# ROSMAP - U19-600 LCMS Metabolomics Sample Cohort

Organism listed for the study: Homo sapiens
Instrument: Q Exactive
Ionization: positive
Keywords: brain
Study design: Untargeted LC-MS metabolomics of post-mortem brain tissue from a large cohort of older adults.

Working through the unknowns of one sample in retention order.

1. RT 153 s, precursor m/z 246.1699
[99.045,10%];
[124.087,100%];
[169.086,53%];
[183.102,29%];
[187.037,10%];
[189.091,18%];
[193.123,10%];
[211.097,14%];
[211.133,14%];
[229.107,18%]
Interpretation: Ion formula probably C12H24NO4+.

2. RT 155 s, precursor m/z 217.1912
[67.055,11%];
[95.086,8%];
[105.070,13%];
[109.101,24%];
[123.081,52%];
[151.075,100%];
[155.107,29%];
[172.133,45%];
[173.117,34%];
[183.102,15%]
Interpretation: Ion formula probably C11H25N2O2+. This ion alone may not settle the call. Some main peaks are unassigned, so the spectrum may be mixed.

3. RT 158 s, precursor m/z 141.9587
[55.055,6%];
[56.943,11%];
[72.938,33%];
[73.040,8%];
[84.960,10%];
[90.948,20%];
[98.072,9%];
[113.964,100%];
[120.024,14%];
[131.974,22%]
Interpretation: Reads as inorganic or metal-containing ion. (p = 0.80)

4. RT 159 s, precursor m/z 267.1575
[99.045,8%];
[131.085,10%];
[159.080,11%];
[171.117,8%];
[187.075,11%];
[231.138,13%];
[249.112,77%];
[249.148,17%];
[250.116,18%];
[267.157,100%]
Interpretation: Ion formula probably C13H24NaO4+. This scan alone may not settle the call.

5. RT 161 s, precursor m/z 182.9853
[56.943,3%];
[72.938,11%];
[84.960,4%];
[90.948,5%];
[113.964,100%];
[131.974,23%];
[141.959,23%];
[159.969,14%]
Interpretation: Reads as inorganic or metal-containing ion. (p = 0.80)

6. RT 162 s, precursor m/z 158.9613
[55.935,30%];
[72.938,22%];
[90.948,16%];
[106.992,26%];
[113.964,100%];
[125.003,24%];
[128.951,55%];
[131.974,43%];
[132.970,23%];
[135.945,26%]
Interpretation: Reads as inorganic or metal-containing ion. (p = 0.80)

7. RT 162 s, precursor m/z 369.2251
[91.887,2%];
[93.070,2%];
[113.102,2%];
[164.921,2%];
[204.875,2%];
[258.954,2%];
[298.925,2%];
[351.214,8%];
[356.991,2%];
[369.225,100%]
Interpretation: Ion formula probably C18H34NaO6+. This scan alone may not settle the call.

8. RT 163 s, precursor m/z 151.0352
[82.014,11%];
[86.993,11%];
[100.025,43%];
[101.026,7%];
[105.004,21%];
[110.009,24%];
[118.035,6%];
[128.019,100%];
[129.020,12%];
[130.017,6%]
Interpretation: Likely magnesium adduct ion: MgC5H7N2O2+. (p = 0.79)

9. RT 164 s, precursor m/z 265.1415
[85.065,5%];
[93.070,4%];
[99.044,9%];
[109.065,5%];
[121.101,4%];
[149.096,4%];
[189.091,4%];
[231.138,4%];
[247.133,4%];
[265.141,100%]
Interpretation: Ion formula probably C13H22NaO4+. This ion alone may not settle the call. (p = 0.69).
Peak assignments: 85.065: C5H9O+ | 93.070: C7H9+ | 99.044: C5H7O2+ | 109.065: C7H9O+ | 121.101: C9H13+ | 149.096: C10H13O+ | 265.141: precursor

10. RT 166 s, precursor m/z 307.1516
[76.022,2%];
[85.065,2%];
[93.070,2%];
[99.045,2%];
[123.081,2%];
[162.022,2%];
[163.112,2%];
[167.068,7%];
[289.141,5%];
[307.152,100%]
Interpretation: Ion C15H24NaO5+, likely [M+Na]+ of C15H24O5; structure open. (p = 0.77).
Possible structures for C15H24O5 [M+Na]+ (probability): Dihydroartemisinin, CC1CCC2C(C)C(O)OC3OC4(C)CCC1C32OO4 (12%) | CC1(C)CCCC2(C)C1C(O)C=C(CO)C2(O)C(=O)O (3%) | something else (85%)
Peak assignments: 85.065: C5H9O+ | 93.070: C7H9+ | 99.045: C5H7O2+ | 123.081: C8H11O+ | 163.112: C11H15O+ | 167.068: C7H12NaO3+ | 289.141: C15H22NaO4+ (loss of H2O) | 307.152: precursor

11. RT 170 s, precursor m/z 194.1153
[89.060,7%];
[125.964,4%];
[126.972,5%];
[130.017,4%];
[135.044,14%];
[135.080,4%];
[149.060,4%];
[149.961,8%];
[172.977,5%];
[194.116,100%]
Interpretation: Reads as inorganic or metal-containing ion. This scan alone may not settle the call. (p = 0.78)

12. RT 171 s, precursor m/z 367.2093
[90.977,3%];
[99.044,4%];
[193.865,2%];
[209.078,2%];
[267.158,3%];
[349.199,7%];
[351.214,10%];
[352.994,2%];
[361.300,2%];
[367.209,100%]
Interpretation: Ion formula probably C18H32NaO6+.

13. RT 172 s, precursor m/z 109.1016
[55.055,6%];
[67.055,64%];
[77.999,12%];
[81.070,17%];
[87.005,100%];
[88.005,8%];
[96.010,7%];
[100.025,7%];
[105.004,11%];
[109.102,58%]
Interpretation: Composition C8H13+; not identified further. This scan alone may not settle the call.

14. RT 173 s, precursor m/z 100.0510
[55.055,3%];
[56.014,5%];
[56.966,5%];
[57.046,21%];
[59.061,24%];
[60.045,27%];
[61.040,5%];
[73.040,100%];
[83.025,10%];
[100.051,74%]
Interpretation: Precursor loses HCN to 73.040, HNCO to 57.046. Low-mass fragments fit 83.025 C3H3N2O+, 73.040 C2H5N2O+.

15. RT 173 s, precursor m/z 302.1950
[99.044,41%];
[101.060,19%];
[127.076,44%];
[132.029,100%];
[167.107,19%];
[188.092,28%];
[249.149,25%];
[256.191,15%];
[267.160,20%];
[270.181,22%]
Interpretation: Ion C15H28NO5+, likely [M+H]+ of C15H27NO5; structure open. (p = 0.74).
Peak assignments: 99.044: C5H7O2+ | 101.060: C5H9O2+ | 127.076: C7H11O2+ | 132.029: C4H6NO4+ | 167.107: C10H15O2+ | 188.092: C8H14NO4+ | 249.149: C15H21O3+ (loss of 2 H2O + NH3) | 256.191: C14H26NO3+ (loss of CH2O2) | 267.160: C15H23O4+ (loss of H2O + NH3)

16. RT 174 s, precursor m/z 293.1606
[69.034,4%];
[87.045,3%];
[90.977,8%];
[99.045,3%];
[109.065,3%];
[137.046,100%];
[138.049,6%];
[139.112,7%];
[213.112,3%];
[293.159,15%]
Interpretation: Ion formula probably C14H21N4O3+. This spectrum alone may not be enough to confirm it. (p = 0.55).
Peak assignments: 69.034: C4H5O+ | 137.046: C5H5N4O+ | 139.112: C9H15O+ | 293.159: precursor

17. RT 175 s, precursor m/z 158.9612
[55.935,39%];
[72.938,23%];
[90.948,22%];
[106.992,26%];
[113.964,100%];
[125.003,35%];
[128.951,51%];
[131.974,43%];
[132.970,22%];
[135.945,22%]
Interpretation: Reads as inorganic or metal-containing ion. (p = 0.80)

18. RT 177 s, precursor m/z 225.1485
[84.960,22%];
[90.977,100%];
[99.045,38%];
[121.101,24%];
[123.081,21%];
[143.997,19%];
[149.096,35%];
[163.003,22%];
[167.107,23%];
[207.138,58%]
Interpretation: Ion C13H21O3+, likely [M+H]+ of C13H20O3; structure open. (p = 0.93).
Peak assignments: 99.045: C5H7O2+ | 121.101: C9H13+ | 123.081: C8H11O+ | 149.096: C10H13O+ (loss of C3H8O2) | 167.107: C10H15O2+ (loss of C3H6O) | 207.138: C13H19O2+ (loss of H2O)

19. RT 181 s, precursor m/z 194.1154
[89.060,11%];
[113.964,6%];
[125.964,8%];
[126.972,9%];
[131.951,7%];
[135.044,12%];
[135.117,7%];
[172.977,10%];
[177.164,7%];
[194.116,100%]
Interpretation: Reads as inorganic or metal-containing ion. This scan alone may not settle the call. (p = 0.78)

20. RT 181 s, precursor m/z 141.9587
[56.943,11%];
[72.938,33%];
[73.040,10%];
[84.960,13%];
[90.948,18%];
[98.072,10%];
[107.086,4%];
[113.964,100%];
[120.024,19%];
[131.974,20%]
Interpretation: Likely iron adduct ion: FeC3H4NO2+. (p = 0.97)

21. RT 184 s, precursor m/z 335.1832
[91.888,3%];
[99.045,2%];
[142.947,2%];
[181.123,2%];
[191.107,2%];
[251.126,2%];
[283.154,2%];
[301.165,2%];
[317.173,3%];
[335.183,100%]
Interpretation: Ion formula probably C17H28NaO5+. This scan alone may not settle the call.

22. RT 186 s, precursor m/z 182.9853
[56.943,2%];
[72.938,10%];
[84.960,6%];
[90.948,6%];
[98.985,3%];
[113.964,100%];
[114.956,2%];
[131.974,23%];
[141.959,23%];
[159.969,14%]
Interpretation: Reads as inorganic or metal-containing ion. (p = 0.80)

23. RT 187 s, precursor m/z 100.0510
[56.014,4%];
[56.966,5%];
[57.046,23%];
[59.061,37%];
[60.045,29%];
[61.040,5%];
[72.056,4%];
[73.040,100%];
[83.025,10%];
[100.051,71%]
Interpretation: Precursor loses NH3 to 83.025, HCN to 73.040, HNCO to 57.046. Low-mass fragments fit 83.025 C3H3N2O+, 73.040 C2H5N2O+.

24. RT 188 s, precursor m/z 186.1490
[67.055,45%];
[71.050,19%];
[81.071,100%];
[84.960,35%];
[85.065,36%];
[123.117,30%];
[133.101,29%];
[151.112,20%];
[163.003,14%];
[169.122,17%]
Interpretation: Ion C10H20NO2+, likely [M+NH4]+ of C10H16O2; structure open. (p = 0.78).
Peak assignments: 67.055: C5H7+ | 71.050: C4H7O+ | 81.071: C6H9+ | 85.065: C5H9O+ | 123.117: C9H15+ (loss of CH5NO2) | 133.101: C10H13+ (loss of 2 H2O + NH3) | 151.112: C10H15O+ (loss of H2O + NH3) | 169.122: C10H17O2+ (loss of NH3)

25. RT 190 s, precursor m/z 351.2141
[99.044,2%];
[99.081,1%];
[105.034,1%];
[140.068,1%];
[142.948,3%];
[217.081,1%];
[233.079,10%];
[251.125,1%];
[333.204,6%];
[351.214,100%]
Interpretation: Ion formula probably C18H32NaO5+. This scan alone may not settle the call.

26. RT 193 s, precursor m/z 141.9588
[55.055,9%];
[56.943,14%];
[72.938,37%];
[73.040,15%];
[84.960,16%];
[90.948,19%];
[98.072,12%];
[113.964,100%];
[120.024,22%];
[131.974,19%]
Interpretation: Likely iron adduct ion: FeC3H4NO2+. (p = 0.97)

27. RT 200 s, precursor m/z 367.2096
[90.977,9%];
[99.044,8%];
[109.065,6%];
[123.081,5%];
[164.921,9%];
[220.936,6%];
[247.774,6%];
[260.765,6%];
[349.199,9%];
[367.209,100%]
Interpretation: Ion formula probably C18H32NaO6+. This scan alone may not settle the call.

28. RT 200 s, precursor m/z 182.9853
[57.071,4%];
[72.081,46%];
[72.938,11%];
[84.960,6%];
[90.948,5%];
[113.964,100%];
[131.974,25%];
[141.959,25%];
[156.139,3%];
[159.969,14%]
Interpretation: Likely iron adduct ion: FeC5H7N2O2+. (p = 0.82)

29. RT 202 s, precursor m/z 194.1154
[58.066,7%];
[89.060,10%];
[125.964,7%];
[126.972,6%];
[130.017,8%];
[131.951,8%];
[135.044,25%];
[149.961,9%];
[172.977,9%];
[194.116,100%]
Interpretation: Reads as inorganic or metal-containing ion. This scan alone may not settle the call. (p = 0.78)

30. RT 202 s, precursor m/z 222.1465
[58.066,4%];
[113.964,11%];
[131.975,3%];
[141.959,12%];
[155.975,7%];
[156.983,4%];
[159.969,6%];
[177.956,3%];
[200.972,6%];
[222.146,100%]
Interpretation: Composition C11H21NNaO2+; not identified further. This ion alone may not settle the call.

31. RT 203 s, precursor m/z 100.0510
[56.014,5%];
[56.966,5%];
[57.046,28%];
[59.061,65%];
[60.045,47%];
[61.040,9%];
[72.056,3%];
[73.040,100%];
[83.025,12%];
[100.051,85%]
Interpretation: Precursor loses NH3 to 83.025, HCN to 73.040, HNCO to 57.046. Low-mass fragments fit 83.025 C3H3N2O+, 73.040 C2H5N2O+.

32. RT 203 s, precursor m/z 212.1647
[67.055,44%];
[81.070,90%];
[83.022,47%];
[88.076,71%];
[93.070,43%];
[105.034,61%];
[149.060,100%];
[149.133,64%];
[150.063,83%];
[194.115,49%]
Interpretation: Composition C12H22NO2+; not identified further. (p = 0.99).
Peak assignments: 67.055: C5H7+ | 81.070: C6H9+ | 93.070: C7H9+ | 105.034: C7H5O+ | 149.133: C11H17+ (loss of CH5NO2)

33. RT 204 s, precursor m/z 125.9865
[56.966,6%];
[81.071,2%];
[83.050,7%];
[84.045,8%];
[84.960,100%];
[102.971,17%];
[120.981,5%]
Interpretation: Likely calcium adduct ion: CaC3H4NO2+. (p = 0.65)

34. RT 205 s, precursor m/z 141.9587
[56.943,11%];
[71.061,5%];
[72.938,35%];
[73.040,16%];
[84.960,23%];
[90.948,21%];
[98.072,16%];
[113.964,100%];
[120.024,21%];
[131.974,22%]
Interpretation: Likely iron adduct ion: FeC3H4NO2+. (p = 0.97)
